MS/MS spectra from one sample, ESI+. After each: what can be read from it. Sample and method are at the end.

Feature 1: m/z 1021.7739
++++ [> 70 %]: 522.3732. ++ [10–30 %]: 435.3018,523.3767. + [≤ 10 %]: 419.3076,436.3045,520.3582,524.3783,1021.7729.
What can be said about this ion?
Best ion formula, uncertain: C56H106N2NaO12+. Some main peaks are unassigned, so the spectrum may be mixed. RT = 5.4 min

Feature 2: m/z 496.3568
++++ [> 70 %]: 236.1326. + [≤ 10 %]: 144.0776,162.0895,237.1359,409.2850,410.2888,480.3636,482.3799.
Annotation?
Tentative formulas, best first: C28H51NO4P+, score 0.08. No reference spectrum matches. RT = 5.3 min

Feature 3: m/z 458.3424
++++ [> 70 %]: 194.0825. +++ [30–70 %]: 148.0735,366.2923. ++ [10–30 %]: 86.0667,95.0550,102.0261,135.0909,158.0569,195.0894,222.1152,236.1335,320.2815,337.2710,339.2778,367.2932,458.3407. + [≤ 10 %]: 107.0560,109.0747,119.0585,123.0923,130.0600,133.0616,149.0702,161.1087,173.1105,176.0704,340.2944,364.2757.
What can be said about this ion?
Low-mass fragments fit 135.0909 C8H11N2+, 123.0923 C7H11N2+. No confident formula. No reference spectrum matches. RT = 5.3 min

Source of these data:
Source given for the study: Several mushrooms species
Acquired on: impact HD
Sample: extract: methanol; setting: wild collected, mushroom festival, rural; material: mushroom fruiting body tissue
Dataset: Mount Pisgah Mushrooms 2019 Samples
Keywords: Mushrooms, Mount Pisgah
